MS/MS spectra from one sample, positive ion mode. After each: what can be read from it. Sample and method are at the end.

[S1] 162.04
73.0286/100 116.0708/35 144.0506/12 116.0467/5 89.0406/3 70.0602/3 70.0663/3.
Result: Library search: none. No formula scored well. By mass alone: 73.0286 C3H5O2+. Retention 306 s.

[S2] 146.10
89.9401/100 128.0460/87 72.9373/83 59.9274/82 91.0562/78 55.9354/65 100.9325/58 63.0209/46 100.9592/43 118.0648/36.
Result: Reads as inorganic or metal-containing ion. A better scan would help confirm this. (p = 0.78). Retention 304 s.

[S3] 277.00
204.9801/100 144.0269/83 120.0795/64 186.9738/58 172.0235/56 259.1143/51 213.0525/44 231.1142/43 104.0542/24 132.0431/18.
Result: Reads as inorganic or metal-containing ion. A better scan would help confirm this. (p = 0.78). Retention 305 s.

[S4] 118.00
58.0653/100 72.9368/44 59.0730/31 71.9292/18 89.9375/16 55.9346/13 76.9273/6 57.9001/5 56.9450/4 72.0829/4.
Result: Reads as inorganic or metal-containing ion. (p = 0.80). Retention 305 s.

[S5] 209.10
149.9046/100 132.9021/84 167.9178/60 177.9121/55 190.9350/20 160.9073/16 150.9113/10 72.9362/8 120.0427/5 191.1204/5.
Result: Reads as inorganic or metal-containing ion. (p = 0.80). Retention 305 s.

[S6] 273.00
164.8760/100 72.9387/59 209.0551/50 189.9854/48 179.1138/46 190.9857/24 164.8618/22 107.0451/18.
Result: Reads as inorganic or metal-containing ion. A better scan would help confirm this. (p = 0.78). Retention 306 s.

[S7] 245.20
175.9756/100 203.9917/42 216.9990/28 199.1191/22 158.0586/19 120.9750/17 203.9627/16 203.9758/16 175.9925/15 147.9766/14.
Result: Reads as inorganic or metal-containing ion. A better scan would help confirm this. (p = 0.78). Retention 305 s.

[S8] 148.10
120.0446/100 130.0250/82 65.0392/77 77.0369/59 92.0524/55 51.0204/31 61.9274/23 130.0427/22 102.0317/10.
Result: Reads as inorganic or metal-containing ion. A better scan would help confirm this. (p = 0.78). Retention 304 s.

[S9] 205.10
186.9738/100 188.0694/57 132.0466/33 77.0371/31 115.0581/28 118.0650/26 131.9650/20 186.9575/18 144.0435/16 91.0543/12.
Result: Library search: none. No formula scored well. By mass alone: 91.0543 C7H7+. The spectrum may be mixed. Retention 305 s.

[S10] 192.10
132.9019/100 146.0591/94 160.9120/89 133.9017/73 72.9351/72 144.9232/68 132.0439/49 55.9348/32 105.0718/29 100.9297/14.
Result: Reads as inorganic or metal-containing ion. (p = 0.80). Retention 304 s.

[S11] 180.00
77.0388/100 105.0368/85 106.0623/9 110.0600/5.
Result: Reads as inorganic or metal-containing ion. A better scan would help confirm this. (p = 0.78). Retention 305 s.

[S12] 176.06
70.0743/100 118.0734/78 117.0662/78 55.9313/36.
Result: Reads as inorganic or metal-containing ion. A better scan would help confirm this. (p = 0.78). Retention 306 s.

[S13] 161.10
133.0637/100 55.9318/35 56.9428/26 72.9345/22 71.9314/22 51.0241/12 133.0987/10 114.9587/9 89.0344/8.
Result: Reads as inorganic or metal-containing ion. A better scan would help confirm this. (p = 0.78). Retention 304 s.

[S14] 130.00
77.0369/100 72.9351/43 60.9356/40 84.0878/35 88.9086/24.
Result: Reads as inorganic or metal-containing ion. A better scan would help confirm this. (p = 0.78). Retention 305 s.

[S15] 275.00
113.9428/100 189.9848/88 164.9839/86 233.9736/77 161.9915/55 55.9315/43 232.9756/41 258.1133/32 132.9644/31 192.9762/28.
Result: Reads as inorganic or metal-containing ion. A better scan would help confirm this. (p = 0.78). Retention 305 s.

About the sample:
Organism: Mus musculus
Mass spectrometer: ABI Sciex 5600 TripleTOF
Preparation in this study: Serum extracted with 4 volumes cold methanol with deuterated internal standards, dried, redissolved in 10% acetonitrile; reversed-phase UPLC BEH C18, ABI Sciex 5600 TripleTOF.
Treatment: none (chow diet)
Genotype: Ahr heterozygous (Ahr+/-)
Material: serum
Run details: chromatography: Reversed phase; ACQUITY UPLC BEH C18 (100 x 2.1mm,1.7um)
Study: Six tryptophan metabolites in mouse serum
